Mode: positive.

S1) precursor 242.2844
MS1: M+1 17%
+++, 33-100%: m/z 242.2842 [C16H36N+ (precursor)]
+, 0-8%: m/z 142.1591 [C9H20N+] 186.2217 [C12H28N+ (C4H8 lost)] 184.2065 [C12H26N+ (C4H10 lost)]
Interpretation: [M]+ of C16H36N; probably Tetrabutylammonium, CCCC[N+](CCCC)(CCCC)CCCC or a near isomer. Class: Organonitrogen compounds. RT 978 s.
Ranked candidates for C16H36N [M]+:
Tetrabutylammonium, CCCC[N+](CCCC)(CCCC)CCCC (0.48)
not listed (0.52)

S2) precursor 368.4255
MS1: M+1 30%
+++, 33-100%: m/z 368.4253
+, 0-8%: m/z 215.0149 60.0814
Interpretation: Best ion formula, uncertain: C25H54N+. RT 978 s.

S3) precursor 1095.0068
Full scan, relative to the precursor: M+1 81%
+++, 33-100%: m/z 797.7382 [C53H97O4+] 599.5042 81.0704 [C6H9+]
++, 8-33%: m/z 95.0860 [C7H11+] 109.1013 [C8H13+] 83.0861 [C6H11+] 97.1016 [C7H13+] 123.1169 [C9H15+] 93.0704 [C7H9+] 263.2371 [C18H31O+] 461.4720 [C32H61O+]
+, 0-8%: m/z 79.0547 [C6H7+] 121.1013 [C9H13+] 111.1173 [C8H15+] 107.0857 [C8H11+] 133.1008 [C10H13+] 135.1170 [C10H15+] 137.1326 [C10H17+] 795.7188 149.1326 [C11H17+] 161.1323 [C12H17+] 245.2272 [C18H29+] 151.1482 [C11H19+] 85.1017 [C6H13+] 147.1170 [C11H15+] 601.5159 1095.0216 [C71H132NO6+ (precursor)] 163.1482 535.5037 175.1481 119.0856 91.0543 704.0748 799.7370 881.4544 443.4604
Interpretation: Best ion formula, uncertain: C71H132NO6+. RT 981 s.

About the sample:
Organism: Mus musculus
Mass spectrometer: Thermo Q Exactive HF-X Orbitrap
Extract: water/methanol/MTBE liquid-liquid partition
Strain: C57BL/6J
Material: liver
Method: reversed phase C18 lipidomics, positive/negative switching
Genotype: p53 K316P mutant
Sample: experimental factor(s): p53 K316P m/m
Data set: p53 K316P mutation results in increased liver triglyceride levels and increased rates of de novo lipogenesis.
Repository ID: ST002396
